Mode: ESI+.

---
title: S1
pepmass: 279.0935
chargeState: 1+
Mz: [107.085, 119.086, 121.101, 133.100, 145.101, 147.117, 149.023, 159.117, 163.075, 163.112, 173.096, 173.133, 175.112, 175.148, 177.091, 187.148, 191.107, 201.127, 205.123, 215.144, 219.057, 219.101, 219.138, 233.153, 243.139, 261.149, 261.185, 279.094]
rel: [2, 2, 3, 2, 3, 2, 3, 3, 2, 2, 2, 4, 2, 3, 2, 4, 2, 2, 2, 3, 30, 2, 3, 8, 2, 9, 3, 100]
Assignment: Ion formula C18H16OP+; adduct and structure open. Observed at 7.9 min.

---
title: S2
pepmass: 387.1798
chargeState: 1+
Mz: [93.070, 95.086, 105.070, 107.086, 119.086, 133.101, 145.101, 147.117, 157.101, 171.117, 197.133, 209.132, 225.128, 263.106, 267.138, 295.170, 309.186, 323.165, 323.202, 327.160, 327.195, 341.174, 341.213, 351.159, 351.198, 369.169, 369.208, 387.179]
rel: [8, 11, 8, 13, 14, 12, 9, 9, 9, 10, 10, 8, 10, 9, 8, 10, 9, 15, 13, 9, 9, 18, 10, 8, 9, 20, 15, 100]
ann: ["C7H9+", "C7H11+", "C8H9+", "C8H11+", "C9H11+", "C10H13+", "C11H13+", "C11H15+", "C12H13+", "C13H15+", "C15H17+", "C16H17+", "C16H17O+", null, "C18H19O2+", "C20H23O2+", "C21H25O2+", "C21H23O3+", null, "C20H23O4+", null, "C21H25O4+", null, "C22H23O4+", null, "C22H25O5+", null, "C22H27O6+ (precursor)"]
Assignment: Ion formula C22H27O6+; adduct and structure open. This scan alone may not settle the call. Confidence 0.97. Observed at 7.9 min.

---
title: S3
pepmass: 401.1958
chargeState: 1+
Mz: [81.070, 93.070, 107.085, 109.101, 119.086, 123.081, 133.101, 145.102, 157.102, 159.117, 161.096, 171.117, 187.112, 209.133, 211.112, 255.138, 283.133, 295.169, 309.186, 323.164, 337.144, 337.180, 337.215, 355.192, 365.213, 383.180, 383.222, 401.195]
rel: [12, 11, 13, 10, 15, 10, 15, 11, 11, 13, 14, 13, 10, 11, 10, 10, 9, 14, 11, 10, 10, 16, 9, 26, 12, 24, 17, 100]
ann: ["C6H9+", "C7H9+", "C8H11+", "C8H13+", "C9H11+", "C8H11O+", "C10H13+", "C11H13+", "C12H13+", "C12H15+", "C11H13O+", "C13H15+", "C13H15O+", "C16H17+", "C15H15O+", "C17H19O2+", "C18H19O3+", "C20H23O2+", "C21H25O2+", "C21H23O3+", "C21H21O4+", "C22H25O3+", null, null, null, null, null, "C23H29O6+ (precursor)"]
Assignment: Ion formula C23H29O6+; adduct and structure open. Confidence 0.97. Observed at 7.9 min.
Structure candidates for C23H28O6 [M+H]+, most likely first: 0.38 CC12CC3OC34C(C3CC5(CC(=O)CCC54C)OC3=O)C1CCC21CCC(=O)O1; 0.03 CC12CCC(=O)CC1=CC(C(=O)O)C1C3CCC4(CCC(=O)O4)C3(C)CC3OC312; 0.03 CC12CCC(=O)C=C1CC(C(=O)O)C1C2C(=O)CC2(C)C1CCC21CCC(=O)O1; 0.56 something else

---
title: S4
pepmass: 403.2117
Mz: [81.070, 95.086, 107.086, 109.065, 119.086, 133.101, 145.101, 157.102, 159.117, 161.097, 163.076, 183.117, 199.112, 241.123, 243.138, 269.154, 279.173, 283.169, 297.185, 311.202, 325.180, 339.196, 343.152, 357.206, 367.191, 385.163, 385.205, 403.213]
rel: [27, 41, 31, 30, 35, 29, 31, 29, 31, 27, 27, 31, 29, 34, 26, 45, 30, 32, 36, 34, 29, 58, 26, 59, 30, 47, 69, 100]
ann: ["C6H9+", "C7H11+", "C8H11+", "C7H9O+", "C9H11+", "C10H13+", "C11H13+", "C12H13+", "C12H15+", "C11H13O+", "C10H11O2+", "C14H15+", "C14H15O+", "C16H17O2+", "C16H19O2+", "C18H21O2+", null, "C19H23O2+", "C20H25O2+", null, "C21H25O3+", "C22H27O3+", null, "C22H29O4+", "C23H27O4+", null, null, "C23H31O6+ (precursor)"]
Assignment: Ion formula C23H31O6+; adduct and structure open. Confidence 0.99. Observed at 8.0 min.

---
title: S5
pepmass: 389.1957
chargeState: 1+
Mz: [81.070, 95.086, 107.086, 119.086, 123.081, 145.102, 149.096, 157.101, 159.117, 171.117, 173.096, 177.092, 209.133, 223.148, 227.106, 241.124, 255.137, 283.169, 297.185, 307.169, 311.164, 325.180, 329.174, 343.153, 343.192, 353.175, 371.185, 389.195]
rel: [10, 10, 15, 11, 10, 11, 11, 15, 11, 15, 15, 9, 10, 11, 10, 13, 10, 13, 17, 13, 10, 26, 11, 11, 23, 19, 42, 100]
ann: ["C6H9+", "C7H11+", "C8H11+", "C9H11+", "C8H11O+", "C11H13+", "C10H13O+", "C12H13+", "C12H15+", "C13H15+", "C12H13O+", "C11H13O2+", "C16H17+", "C17H19+", "C15H15O2+", null, null, "C19H23O2+", "C20H25O2+", "C21H23O2+", "C20H23O3+", "C21H25O3+", "C20H25O4+", null, null, "C22H25O4+", "C22H27O5+", "C22H29O6+ (precursor)"]
Assignment: Likely formula C22H28O6 ([M+H]+, ion C22H29O6+). Confidence 0.77. Observed at 8.0 min.

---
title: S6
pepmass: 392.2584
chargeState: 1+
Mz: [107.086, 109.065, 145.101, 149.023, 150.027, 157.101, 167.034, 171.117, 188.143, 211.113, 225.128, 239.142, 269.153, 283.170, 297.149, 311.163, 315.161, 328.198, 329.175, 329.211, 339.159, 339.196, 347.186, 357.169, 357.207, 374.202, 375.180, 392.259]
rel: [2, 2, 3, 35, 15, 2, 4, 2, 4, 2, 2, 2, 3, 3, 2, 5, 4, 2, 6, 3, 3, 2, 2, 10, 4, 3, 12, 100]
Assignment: Fragments with one fitting formula: 171.117 C13H15+, 157.101 C12H13+, 145.101 C11H13+, 109.065 C7H9O+, 107.086 C8H11+. Observed at 8.1 min.

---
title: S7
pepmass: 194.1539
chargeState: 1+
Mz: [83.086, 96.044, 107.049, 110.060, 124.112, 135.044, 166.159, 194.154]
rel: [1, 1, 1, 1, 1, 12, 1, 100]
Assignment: Best ion formula, uncertain: C12H20NO+. Observed at 8.1 min.

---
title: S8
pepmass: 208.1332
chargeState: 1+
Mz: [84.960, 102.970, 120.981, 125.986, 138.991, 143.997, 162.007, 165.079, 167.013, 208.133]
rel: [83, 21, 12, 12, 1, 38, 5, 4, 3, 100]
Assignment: Best ion formula, uncertain: C12H18NO2+. Much of the strong signal is not assigned to this ion. Observed at 8.2 min.

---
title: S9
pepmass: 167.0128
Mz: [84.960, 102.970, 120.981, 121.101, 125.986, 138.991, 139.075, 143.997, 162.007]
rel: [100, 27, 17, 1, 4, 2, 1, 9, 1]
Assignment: Reads as inorganic or metal-containing ion. Confidence 0.80. Observed at 8.2 min.

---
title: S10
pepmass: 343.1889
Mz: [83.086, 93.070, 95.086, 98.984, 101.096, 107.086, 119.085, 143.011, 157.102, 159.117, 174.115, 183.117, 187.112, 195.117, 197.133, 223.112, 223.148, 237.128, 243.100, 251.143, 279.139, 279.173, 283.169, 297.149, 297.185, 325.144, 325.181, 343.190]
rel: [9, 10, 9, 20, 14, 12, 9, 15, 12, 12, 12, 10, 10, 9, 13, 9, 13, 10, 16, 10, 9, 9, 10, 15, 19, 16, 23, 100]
ann: ["C6H11+", "C7H9+", "C7H11+", null, "C6H13O+", "C8H11+", "C9H11+", null, "C12H13+", "C12H15+", null, "C14H15+", "C13H15O+", "C15H15+", "C15H17+", "C16H15O+", "C17H19+", "C17H17O+", null, "C18H19O+", "C19H19O2+", null, "C19H23O2+", "C19H21O3+", "C20H25O2+", null, null, "C21H27O4+ (precursor)"]
Assignment: Best ion formula, uncertain: C21H27O4+. Confidence 0.64. Observed at 8.2 min.

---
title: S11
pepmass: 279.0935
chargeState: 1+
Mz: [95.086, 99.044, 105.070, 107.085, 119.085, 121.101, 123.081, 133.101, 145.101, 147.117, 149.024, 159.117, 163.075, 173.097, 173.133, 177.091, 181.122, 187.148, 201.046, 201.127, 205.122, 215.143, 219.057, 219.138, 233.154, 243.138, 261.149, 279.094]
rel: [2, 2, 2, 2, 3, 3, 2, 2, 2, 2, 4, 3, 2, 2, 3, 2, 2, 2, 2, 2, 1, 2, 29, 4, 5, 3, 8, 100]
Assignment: Ion formula C18H16OP+; adduct and structure open. Observed at 8.3 min.

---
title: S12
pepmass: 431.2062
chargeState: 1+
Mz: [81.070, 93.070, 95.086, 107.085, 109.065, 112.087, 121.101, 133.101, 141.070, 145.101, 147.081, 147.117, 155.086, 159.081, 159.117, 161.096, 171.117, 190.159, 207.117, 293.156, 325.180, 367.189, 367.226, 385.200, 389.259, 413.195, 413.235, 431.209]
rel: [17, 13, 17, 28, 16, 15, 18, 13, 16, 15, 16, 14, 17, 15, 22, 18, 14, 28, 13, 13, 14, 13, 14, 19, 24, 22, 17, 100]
ann: ["C6H9+", "C7H9+", "C7H11+", "C8H11+", "C7H9O+", null, "C9H13+", "C10H13+", "C11H9+", "C11H13+", "C10H11O+", "C11H15+", "C12H11+", "C11H11O+", "C12H15+", "C11H13O+", "C13H15+", null, "C16H15+", null, "C21H25O3+", null, null, null, null, null, null, "C24H31O7+ (precursor)"]
Assignment: Best ion formula, uncertain: C24H31O7+. Confidence 0.84. Observed at 8.3 min.

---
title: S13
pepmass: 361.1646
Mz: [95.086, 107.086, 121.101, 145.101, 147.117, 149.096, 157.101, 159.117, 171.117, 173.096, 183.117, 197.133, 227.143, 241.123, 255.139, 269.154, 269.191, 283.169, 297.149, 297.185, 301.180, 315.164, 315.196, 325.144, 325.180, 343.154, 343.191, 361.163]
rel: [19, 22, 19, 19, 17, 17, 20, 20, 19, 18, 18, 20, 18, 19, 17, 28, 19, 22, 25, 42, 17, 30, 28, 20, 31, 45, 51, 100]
ann: ["C7H11+", "C8H11+", "C9H13+", "C11H13+", "C11H15+", "C10H13O+", "C12H13+", "C12H15+", "C13H15+", "C12H13O+", "C14H15+", "C15H17+", "C16H19O+", "C16H17O2+", "C17H19O2+", "C18H21O2+", null, "C19H23O2+", "C19H21O3+", null, null, null, null, "C20H21O4+", null, "C20H23O5+", null, "C20H25O6+ (precursor)"]
Assignment: Best ion formula, uncertain: C20H25O6+. Confidence 0.75. Observed at 8.3 min.

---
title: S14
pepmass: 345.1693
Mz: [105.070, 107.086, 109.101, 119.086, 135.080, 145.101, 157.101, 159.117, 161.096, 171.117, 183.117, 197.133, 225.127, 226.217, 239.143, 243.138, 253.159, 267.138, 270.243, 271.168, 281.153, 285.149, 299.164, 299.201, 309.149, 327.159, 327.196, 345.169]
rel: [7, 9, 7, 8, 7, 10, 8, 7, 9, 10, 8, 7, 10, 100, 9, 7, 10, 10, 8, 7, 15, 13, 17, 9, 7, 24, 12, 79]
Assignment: Ion formula C20H25O5+; adduct and structure open. Observed at 8.3 min.

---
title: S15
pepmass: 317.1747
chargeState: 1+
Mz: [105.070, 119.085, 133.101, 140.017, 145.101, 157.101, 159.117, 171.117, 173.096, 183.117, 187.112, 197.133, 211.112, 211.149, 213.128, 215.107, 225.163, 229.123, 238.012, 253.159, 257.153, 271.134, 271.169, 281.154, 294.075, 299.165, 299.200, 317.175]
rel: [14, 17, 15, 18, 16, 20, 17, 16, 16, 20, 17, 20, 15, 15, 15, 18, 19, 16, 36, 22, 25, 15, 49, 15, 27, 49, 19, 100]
ann: ["C8H9+", "C9H11+", "C10H13+", null, "C11H13+", "C12H13+", "C12H15+", "C13H15+", "C12H13O+", "C14H15+", "C13H15O+", "C15H17+", "C15H15O+", "C16H19+", "C15H17O+", "C14H15O2+", "C17H21+", "C15H17O2+", null, "C18H21O+", "C17H21O2+", "C17H19O3+", "C18H23O2+", "C19H21O2+", null, "C19H23O3+", null, "C19H25O4+ (precursor)"]
Assignment: Likely formula C19H24O4 ([M+H]+, ion C19H25O4+). Confidence 0.74. Observed at 8.4 min.

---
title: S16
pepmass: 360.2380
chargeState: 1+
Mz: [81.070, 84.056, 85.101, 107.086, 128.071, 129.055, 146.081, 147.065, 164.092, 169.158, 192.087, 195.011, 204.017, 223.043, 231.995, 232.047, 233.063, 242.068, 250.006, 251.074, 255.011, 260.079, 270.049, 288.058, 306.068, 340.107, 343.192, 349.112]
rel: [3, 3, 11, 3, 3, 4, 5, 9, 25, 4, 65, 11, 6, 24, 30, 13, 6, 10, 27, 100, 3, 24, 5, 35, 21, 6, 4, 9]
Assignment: Best ion formula, uncertain: C18H34NO6+. Another ion of the same compound would help confirm this. Much of the strong signal is not assigned to this ion. Observed at 8.4 min.

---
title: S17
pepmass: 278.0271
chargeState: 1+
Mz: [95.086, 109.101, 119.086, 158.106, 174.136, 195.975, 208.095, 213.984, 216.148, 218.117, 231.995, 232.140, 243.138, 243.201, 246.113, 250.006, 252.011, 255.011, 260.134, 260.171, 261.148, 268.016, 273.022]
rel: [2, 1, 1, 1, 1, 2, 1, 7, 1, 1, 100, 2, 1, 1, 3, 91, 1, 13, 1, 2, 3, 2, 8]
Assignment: Reads as metal adduct ion. Confidence 0.59. Observed at 8.5 min.

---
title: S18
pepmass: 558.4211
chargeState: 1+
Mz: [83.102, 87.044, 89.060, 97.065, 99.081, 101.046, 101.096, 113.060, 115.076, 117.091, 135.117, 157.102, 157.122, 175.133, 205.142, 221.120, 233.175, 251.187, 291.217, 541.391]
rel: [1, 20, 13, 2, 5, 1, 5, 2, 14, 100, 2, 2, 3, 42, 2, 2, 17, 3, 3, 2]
ann: [null, "C4H7O2+", "C4H9O2+", null, "C6H11O+", null, "C6H13O+", null, "C6H11O2+", "C6H13O2+", null, null, null, "C9H19O3+", null, null, "C12H25O4+", null, null, null]
Assignment: [M+NH4]+ of C27H56O10; best candidate, uncertain: PPG (9), CC(O)COC(C)COC(C)COC(C)COC(C)COC(C)COC(C)COC(C)COC(C)CO. Class: Organooxygen compounds. Confidence 0.66. Observed at 8.5 min.
Structure candidates for C27H56O10 [M+NH4]+, most likely first: 0.66 PPG (9), CC(O)COC(C)COC(C)COC(C)COC(C)COC(C)COC(C)COC(C)COC(C)CO; 0.34 something else

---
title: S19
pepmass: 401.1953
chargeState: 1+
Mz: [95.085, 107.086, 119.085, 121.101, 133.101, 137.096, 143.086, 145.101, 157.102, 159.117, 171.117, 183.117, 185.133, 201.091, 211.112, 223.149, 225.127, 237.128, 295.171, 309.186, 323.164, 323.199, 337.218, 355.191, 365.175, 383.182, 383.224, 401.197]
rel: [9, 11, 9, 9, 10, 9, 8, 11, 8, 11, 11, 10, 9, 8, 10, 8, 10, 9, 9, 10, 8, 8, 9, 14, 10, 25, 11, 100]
ann: ["C7H11+", "C8H11+", "C9H11+", "C9H13+", "C10H13+", "C9H13O+", "C11H11+", "C11H13+", "C12H13+", "C12H15+", "C13H15+", "C14H15+", "C14H17+", "C13H13O2+", "C15H15O+", "C17H19+", "C16H17O+", "C17H17O+", null, "C21H25O2+", "C21H23O3+", null, null, "C22H27O4+", "C23H25O4+", null, null, "C23H29O6+ (precursor)"]
Assignment: Best ion formula, uncertain: C23H29O6+. Confidence 0.60. Observed at 8.5 min.

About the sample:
Source given for the study: environmental samples
MS platform: Q Exactive
Run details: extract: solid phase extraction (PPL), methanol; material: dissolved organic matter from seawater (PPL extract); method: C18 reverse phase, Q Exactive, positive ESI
Data set: Lab ETNP 2017 and 2018
